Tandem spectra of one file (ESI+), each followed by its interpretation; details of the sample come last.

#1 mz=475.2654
166.0863:100[C9H12NO2+] 237.1237:72[C12H17N2O3+] 120.0809:26[C8H10N+] 86.0965:14[C5H12N+] 239.1488:14[C10H23O6+] 345.1298:11[C14H21N2O8+] 159.1131:11[C7H15N2O2+] 238.1258:9 89.0599:9[C4H9O2+] 167.0903:8 346.1337:8 133.0859:8[C6H13O3+] 72.0811:7[C4H10N+] 188.0711:7[C11H10NO2+]
Result: Best ion formula, uncertain: C22H39N2O9+. Estimated probability 0.54. RT 51 s.

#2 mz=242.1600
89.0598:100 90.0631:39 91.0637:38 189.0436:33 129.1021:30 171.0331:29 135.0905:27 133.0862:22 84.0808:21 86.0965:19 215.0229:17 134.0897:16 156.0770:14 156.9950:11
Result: Small ions: 129.1021 C6H13N2O+. RT 52 s.

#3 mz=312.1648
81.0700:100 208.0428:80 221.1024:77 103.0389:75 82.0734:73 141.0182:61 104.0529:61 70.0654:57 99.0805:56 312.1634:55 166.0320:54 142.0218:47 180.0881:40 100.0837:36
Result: Mass differences fit C3H9NO2 to 221.1024. Small ions: 103.0389 C4H7O3+, 99.0805 C6H11O+, 81.0700 C6H9+, 70.0654 C4H8N+. RT 52 s.

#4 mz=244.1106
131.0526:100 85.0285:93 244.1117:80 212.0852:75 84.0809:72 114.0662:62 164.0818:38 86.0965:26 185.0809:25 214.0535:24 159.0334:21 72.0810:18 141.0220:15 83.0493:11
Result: Mass differences fit CH4O to 212.0852. Ranked ion formulas (unconfirmed): C10H18N3O2S+, score 0.53. The first would be C10H17N3O2S as [M+H]+. Under C10H18N3O2S+: main product ions: 212.0852 C9H14N3OS+, 164.0818 C8H10N3O+, 131.0526 C6H11OS+, 114.0662 C4H8N3O+, 86.0965 C5H12N+, 85.0285 C4H5O2+, 84.0809 C5H10N+, 83.0493 C5H7O+, 72.0810 C4H10N+. RT 53 s.

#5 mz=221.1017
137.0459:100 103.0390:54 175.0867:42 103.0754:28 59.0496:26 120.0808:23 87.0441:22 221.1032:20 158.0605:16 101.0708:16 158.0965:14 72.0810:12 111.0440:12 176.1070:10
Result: Mass differences fit C6H10O5 to 59.0496. Small ions: 137.0459 C5H5N4O+, 120.0808 C8H10N+, 103.0754 C5H11O2+, 103.0390 C4H7O3+, 101.0708 C4H9N2O+, 87.0441 C4H7O2+, 72.0810 C4H10N+, 59.0496 C3H7O+. RT 54 s.

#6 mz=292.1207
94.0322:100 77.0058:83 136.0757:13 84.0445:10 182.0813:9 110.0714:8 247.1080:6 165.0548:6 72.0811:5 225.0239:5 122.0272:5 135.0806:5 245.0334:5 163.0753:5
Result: Small ions: 136.0757 C8H10NO+, 110.0714 C5H8N3+, 84.0445 C4H6NO+, 72.0811 C4H10N+. Ranked ion formulas (unconfirmed): C12H22NO5S+, score 0.23. RT 55 s.

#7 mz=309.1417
309.1415:100[C13H22N2NaO5+ (precursor)] 129.1022:24[C6H13N2O+] 292.1149:21[C13H19NNaO5+ (NH3 lost)] 120.0809:15[C8H10N+] 84.0810:15[C5H10N+] 86.0966:13[C5H12N+] 197.1290:12[C10H17N2O2+] 166.0864:12[C9H12NO2+] 72.0811:11[C4H10N+] 152.0320:10[C5H7NNaO3+] 84.0445:9[C4H6NO+] 81.0699:7[C6H9+] 169.0579:6[C5H10N2NaO3+] 240.1340:6
Result: Best ion formula, uncertain: C13H22N2NaO5+. Likely class: Carboxylic acids and derivatives. Estimated probability 0.80. RT 57 s.

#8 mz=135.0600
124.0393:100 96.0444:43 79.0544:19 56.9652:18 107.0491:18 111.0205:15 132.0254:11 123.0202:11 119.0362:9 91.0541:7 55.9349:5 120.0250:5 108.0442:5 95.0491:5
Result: No confident match or formula. RT 57 s.

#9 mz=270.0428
182.0271:100[C8H8NO2S+ (C3H4O3 lost)] 140.0165:99[C6H6NOS+] 103.0391:22[C4H7O3+] 270.0430:21[C11H12NO5S+ (precursor)] 154.0323:19[C7H8NOS+] 208.0428:17[C10H10NO2S+ (CH2O3 lost)] 89.0599:16 133.0858:15 166.0321:14[C8H8NOS+] 130.0499:12[C5H8NO3+] 224.0372:10[C10H10NO3S+ (CH2O2 lost)] 192.0115:9[C9H6NO2S+ (C2H6O3 lost)] 196.0433:8[C9H10NO2S+ (C2H2O3 lost)] 252.0330:8[C11H10NO4S+ (H2O lost)]
Result: [M+H]+ of C11H11NO5S; best candidate, uncertain: 3-(5-acetamido-2-hydroxyphenyl)sulfanyl-2-oxopropanoic acid, CC(=O)Nc1ccc(O)c(SCC(=O)C(=O)O)c1. Estimated probability 0.50. RT 59 s.
Chance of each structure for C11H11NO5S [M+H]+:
- 0.50 3-(5-acetamido-2-hydroxyphenyl)sulfanyl-2-oxopropanoic acid, CC(=O)Nc1ccc(O)c(SCC(=O)C(=O)O)c1
- 0.50 other

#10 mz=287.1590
130.0499:100[C5H8NO3+] 99.0805:55[C6H11O+] 123.0805:41[C8H11O+] 147.0765:38[C5H11N2O3+] 129.0659:35[C5H9N2O2+] 84.0445:35[C4H6NO+] 95.0855:32[C7H11+] 72.0811:30[C4H10N+] 141.0910:30[C8H13O2+] 101.0710:22[C4H9N2O+] 86.0965:18[C5H12N+] 158.1178:18[C8H16NO2+] 81.0701:14[C6H9+] 287.1587:11[C13H23N2O5+ (precursor)]
Result: Likely formula C13H22N2O5 ([M+H]+, ion C13H23N2O5+). Likely class: Carboxylic acids and derivatives. Estimated probability 0.80. RT 59 s.

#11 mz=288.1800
85.0649:100[C5H9O+] 288.1801:82[C14H26NO5+ (precursor)] 130.0498:25[C5H8NO3+] 85.0285:19[C4H5O2+] 229.1070:13[C11H17O5+ (C3H9N lost)] 143.0315:12 145.0860:10[C7H13O3+] 60.0812:8[C3H10N+] 123.0802:8[C8H11O+] 129.0658:8 84.0445:7[C4H6NO+] 95.0855:6[C7H11+] 147.0764:6 127.0753:5[C7H11O2+]
Result: Likely formula C14H25NO5 ([M+H]+, ion C14H26NO5+). Estimated probability 0.89. RT 65 s.
Chance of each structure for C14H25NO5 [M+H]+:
- 0.09 C[N+](C)(C)CC(CC(=O)[O-])OC(=O)CC1CCCCO1 (in silico)
- 0.91 other

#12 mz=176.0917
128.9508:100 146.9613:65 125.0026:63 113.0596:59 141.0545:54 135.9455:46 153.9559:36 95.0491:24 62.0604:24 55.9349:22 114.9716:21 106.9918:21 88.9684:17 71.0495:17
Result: Composition C7H14NO4+; not identified further. Much of the strong signal is not assigned to this ion. RT 66 s.

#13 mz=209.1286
209.1286:100[C11H17N2O2+ (precursor)] 125.0710:78[C6H9N2O+ (C5H8O lost)] 192.0486:22 59.0495:16[C3H7O+] 153.0662:16[C7H9N2O2+ (C4H8 lost)] 149.0599:15[C9H9O2+ (C2H8N2 lost)] 84.9599:12 103.0755:12[C5H11O2+] 89.0598:10 105.0332:8[C7H5O+] 70.0655:6[C4H8N+] 181.1340:5[C10H17N2O+ (CO lost)] 120.0811:5[C8H10N+ (C3H7NO2 lost)] 167.0359:5
Result: Best ion formula, uncertain: C11H17N2O2+. Estimated probability 0.80. RT 66 s.

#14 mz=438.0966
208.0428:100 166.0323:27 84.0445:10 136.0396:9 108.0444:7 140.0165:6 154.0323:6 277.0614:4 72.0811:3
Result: Ranked ion formulas (unconfirmed): C18H20N3O8S+, score 0.78. The first would be C18H19N3O8S as [M+H]+. Under C18H20N3O8S+: peaks explained: 277.0614 C16H9N2O3+, 208.0428 C10H10NO2S+, 166.0323 C8H8NOS+, 154.0323 C7H8NOS+, 140.0165 C6H6NOS+, 136.0396 C7H6NO2+, 108.0444 C6H6NO+, 84.0445 C4H6NO+. RT 66 s.

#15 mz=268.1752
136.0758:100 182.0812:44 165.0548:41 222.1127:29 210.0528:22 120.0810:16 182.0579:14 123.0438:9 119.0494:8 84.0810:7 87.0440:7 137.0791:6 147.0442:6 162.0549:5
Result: Best ion formula, uncertain: C11H26NO6+. The call may need more than this one scan. Much of the strong signal is not assigned to this ion. RT 69 s.

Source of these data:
Species: Homo sapiens
Instrument: Q Exactive
Preparation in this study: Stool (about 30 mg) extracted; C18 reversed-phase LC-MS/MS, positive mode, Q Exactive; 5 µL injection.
Run details: clinical group: inflammatory bowel disease; method: C18 reversed-phase, positive mode, Q Exactive; material: feces
Dataset: SEED - Hyperbaric
Keywords: stool
